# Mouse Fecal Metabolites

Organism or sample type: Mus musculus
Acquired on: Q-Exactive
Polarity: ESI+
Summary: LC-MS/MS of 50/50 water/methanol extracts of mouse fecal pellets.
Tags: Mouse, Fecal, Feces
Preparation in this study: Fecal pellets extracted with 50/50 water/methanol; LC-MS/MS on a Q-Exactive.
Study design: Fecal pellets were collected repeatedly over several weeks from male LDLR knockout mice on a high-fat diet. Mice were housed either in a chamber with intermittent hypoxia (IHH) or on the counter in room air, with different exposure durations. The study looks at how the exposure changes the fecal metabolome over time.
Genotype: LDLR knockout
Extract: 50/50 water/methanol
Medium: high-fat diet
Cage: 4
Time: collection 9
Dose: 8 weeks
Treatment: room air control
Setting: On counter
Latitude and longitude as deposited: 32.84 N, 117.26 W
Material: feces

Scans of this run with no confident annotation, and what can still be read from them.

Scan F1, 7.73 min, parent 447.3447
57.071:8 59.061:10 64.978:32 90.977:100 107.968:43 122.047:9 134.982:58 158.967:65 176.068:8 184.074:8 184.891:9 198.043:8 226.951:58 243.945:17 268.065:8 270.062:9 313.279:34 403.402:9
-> By mass alone: 59.061 C2H7N2+, 57.071 C4H9+.

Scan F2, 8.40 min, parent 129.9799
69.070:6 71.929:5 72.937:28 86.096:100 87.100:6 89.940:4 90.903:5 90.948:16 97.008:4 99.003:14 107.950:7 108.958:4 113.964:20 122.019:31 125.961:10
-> No confident match or formula.

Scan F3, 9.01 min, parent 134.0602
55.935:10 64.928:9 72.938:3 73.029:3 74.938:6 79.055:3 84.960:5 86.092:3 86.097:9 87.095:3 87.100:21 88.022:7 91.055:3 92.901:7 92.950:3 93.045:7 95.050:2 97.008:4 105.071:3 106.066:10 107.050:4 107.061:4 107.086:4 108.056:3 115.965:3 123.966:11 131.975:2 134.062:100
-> Neutral losses: HCN to 107.050, CO to 106.066, HNCO to 91.055. By mass alone: 107.050 C7H7O+, 95.050 C6H7O+, 91.055 C7H7+, 79.055 C6H7+.
